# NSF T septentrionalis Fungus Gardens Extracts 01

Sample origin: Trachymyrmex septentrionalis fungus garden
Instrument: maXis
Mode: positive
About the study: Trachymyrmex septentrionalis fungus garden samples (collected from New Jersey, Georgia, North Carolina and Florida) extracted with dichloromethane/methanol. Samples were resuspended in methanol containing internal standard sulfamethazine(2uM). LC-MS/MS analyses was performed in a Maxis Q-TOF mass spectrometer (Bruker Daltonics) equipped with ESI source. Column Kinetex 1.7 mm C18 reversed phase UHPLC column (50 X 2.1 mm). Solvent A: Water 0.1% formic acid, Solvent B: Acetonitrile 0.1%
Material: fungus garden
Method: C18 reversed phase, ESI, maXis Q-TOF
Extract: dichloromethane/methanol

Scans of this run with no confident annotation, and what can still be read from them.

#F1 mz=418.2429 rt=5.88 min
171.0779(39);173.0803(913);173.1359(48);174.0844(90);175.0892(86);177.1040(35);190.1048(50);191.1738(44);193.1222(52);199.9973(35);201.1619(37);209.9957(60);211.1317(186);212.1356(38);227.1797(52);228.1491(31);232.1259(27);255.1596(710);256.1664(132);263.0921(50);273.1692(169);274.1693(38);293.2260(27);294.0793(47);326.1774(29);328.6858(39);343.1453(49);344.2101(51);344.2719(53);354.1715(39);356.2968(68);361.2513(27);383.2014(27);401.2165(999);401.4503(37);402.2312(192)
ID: Losses from the precursor: NH3 to 401.2165. Assigned ions: 401.2165 C20H33O8+, 273.1692 C14H25O5+, 255.1596 C14H23O4+, 211.1317 C12H19O3+, 193.1222 C12H17O2+, 173.0803 C8H13O4+. Ion C20H36NO8+, likely [M+NH4]+ of C20H32O8; structure open.

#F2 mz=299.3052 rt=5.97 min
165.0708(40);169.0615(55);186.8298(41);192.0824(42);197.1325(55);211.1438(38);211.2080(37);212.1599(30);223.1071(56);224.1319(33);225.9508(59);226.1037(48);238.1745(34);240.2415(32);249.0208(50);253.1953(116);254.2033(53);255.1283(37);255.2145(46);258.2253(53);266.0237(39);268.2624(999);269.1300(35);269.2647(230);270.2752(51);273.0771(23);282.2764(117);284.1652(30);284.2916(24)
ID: Losses from the precursor: CH5N to 268.2624. Ion C18H39N2O+, likely [M+H]+ of C18H38N2O; structure open. This scan alone may not settle the call.

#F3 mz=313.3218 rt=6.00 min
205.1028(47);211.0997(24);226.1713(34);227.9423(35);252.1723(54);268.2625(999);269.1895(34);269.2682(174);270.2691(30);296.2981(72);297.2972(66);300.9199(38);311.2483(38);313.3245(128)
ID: Ion C19H41N2O+, likely [M+H]+ of C19H40N2O; structure open. This scan alone may not settle the call.
Ranked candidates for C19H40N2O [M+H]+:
  38% N-[3-(dimethylamino)propyl]tetradecanamide, CCCCCCCCCCCCCC(=O)NCCCN(C)C
  62% other

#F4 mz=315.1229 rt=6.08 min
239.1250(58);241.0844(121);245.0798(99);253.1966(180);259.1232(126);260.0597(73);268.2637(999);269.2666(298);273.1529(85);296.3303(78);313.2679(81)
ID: Tentative composition C18H19O5+. This scan alone may not settle the call. Much of the strong signal is not assigned to this ion.

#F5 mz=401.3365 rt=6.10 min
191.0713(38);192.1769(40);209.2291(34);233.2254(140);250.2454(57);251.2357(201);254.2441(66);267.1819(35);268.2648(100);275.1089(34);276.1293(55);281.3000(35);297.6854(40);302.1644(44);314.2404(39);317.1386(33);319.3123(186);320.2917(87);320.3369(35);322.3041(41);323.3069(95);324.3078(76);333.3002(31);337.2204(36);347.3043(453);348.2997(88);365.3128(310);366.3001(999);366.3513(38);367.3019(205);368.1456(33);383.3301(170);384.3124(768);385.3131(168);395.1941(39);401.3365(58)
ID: Losses from the precursor: H2O + NH3 to 366.3001, 3 H2O to 347.3043. No confident formula. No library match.

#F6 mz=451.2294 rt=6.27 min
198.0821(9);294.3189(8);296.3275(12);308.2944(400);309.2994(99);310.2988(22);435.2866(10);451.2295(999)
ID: Tentative composition C22H36NaO8+. This ion alone may not settle the call.

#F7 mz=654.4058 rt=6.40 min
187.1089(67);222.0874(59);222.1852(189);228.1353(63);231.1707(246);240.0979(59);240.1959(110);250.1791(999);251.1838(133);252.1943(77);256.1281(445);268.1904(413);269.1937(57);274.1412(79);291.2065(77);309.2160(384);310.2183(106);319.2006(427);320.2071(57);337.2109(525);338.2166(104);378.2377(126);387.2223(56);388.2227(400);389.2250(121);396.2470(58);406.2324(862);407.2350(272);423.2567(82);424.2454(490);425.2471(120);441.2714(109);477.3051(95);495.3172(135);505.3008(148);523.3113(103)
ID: Tentative composition C32H56N5O9+. This scan alone may not settle the call.
Ranked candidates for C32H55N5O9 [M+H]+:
  24% Stephensiolide E, CCCCCCC=CCCCC(=O)NC1C(=O)NC(CO)C(=O)NC(CO)C(=O)NC(C(C)C)C(=O)NC(C(C)C)C(=O)OC1C
  76% other

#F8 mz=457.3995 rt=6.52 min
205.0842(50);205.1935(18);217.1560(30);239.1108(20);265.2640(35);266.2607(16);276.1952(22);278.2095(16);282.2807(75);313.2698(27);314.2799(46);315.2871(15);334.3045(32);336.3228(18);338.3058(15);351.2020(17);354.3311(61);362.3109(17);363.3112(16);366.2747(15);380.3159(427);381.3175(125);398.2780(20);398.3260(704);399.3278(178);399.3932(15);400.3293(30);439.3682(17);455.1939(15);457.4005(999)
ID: Losses from the precursor: C3H9N to 398.3260. Ranked ion formulas (unconfirmed): C26H53N2O4+ 0.31. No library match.

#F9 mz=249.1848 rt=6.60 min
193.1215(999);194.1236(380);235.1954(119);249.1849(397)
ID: Losses from the precursor: C4H8 to 193.1215. Ion C16H25O2+, likely [M+H]+ of C16H24O2; structure open.

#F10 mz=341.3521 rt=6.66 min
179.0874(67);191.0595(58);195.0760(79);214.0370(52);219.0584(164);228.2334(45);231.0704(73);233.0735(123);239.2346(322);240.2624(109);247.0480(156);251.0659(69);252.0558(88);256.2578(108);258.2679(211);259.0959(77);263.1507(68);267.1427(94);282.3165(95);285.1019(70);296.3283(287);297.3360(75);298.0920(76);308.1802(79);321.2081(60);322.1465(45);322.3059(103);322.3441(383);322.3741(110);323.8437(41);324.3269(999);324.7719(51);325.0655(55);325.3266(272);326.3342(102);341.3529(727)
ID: Peaks explained: 324.3269 C21H42NO+, 282.3165 C19H40N+. Ion C21H45N2O+, likely [M+H]+ of C21H44N2O; structure open.

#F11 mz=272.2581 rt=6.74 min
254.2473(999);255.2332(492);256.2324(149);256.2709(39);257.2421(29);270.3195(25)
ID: Losses from the precursor: H2O to 254.2473. Tentative composition C16H34NO2+. This scan alone may not settle the call.

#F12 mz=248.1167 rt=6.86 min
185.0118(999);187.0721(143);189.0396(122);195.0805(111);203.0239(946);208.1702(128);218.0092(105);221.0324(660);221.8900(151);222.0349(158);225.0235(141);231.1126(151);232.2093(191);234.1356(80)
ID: Likely metal adduct ion.

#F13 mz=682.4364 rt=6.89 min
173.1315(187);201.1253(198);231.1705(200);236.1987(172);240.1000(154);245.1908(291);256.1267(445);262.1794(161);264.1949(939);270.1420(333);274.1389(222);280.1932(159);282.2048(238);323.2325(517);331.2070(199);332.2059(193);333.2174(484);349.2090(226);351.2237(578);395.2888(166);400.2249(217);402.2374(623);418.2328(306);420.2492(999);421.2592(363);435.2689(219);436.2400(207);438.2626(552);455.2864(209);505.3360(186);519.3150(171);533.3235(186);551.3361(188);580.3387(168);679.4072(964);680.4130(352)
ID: Ion C34H60N5O9+, likely [M+H]+ of C34H59N5O9; structure open. This scan alone may not settle the call.

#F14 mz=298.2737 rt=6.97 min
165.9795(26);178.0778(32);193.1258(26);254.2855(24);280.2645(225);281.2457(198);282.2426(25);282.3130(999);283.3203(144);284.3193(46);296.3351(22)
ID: Tentative composition C18H36NO2+. Much of the strong signal is not assigned to this ion.

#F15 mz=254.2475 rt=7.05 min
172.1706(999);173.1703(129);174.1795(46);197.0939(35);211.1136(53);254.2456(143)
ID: Composition C16H32NO+; not identified further. This scan alone may not settle the call.

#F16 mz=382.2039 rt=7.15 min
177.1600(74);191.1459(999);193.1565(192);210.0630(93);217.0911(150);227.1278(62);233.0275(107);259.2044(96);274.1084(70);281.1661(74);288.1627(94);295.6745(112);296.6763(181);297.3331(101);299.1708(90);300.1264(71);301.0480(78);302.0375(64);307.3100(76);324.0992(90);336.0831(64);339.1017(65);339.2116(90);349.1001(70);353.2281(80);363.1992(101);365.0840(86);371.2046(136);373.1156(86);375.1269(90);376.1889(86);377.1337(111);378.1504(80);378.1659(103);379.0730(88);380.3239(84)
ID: Peaks explained: 259.2044 C18H27O+, 191.1459 C10H23OS+. Tentative composition C20H32NO4S+.
